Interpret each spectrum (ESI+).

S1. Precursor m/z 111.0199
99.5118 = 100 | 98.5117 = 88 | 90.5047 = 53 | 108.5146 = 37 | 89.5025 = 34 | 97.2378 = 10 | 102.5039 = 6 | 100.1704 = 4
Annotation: Best ion formula, uncertain: C2H8O3P+. This scan alone may not settle the call. Much of the strong signal is not assigned to this ion. Retention 454 s.

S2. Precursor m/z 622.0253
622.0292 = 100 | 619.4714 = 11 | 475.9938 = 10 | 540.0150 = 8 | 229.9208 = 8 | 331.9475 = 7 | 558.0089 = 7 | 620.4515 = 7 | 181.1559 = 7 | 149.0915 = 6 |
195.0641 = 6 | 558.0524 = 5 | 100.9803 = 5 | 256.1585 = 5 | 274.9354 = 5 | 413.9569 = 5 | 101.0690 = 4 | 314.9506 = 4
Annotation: Precursor loses CH2O2 + H2O to 558.0089. Retention 488 s.

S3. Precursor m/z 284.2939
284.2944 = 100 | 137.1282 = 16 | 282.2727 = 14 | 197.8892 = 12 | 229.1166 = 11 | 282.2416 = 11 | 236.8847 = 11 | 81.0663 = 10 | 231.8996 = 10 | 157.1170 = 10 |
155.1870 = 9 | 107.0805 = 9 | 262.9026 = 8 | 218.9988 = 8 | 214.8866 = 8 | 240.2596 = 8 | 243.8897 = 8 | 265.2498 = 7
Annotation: Best ion formula, uncertain: C18H38NO+. This scan alone may not settle the call. Retention 449 s.

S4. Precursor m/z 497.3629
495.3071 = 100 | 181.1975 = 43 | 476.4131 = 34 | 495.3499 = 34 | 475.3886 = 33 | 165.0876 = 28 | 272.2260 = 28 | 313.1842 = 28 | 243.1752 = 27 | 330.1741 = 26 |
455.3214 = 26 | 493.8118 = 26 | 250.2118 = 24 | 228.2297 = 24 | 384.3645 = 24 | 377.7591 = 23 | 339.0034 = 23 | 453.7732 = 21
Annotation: Best ion formula, uncertain: C30H50NaO4+. Another ion of the same compound would help confirm this. Much of the strong signal is not assigned to this ion. Retention 490 s.

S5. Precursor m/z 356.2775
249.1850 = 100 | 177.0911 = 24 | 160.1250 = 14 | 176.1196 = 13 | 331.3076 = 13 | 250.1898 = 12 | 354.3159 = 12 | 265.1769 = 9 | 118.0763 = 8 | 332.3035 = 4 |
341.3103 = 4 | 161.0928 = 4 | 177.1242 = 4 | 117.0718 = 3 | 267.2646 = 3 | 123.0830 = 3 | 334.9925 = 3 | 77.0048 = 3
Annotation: Best ion formula, uncertain: C20H38NO4+. This scan alone may not settle the call. Much of the strong signal is not assigned to this ion. Retention 466 s.

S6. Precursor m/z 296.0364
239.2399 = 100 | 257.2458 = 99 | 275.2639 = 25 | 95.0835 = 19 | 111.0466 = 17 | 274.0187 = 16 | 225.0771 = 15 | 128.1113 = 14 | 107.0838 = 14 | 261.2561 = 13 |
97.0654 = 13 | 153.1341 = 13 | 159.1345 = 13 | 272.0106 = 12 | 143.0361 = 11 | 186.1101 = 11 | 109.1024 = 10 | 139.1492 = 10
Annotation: No confident match or formula. Retention 450 s.

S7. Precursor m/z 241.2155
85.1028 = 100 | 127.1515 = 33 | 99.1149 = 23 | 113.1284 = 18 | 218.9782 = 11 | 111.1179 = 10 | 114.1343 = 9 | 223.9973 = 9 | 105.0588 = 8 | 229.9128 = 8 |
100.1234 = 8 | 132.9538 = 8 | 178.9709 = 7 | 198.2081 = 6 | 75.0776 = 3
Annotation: The ion is C15H29O2+. This scan alone may not settle the call. Much of the strong signal is not assigned to this ion. Retention 466 s.

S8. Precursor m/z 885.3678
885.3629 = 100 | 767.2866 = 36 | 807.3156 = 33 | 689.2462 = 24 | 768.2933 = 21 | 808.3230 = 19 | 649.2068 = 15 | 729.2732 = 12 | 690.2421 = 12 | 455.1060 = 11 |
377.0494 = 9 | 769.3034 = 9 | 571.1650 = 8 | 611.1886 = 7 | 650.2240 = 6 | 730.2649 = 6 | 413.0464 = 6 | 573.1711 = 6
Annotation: Precursor loses C6H6 to 807.3156. Retention 487 s.

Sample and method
Sample origin: Homo sapiens
Mass spectrometer: maXis
Sample metadata: extract: methanol-water (4:1); clinical group: severe dental caries; method: C18 reverse phase, ESI positive, maXis; dentition stage: Primary; material: saliva
Title: Children Saliva
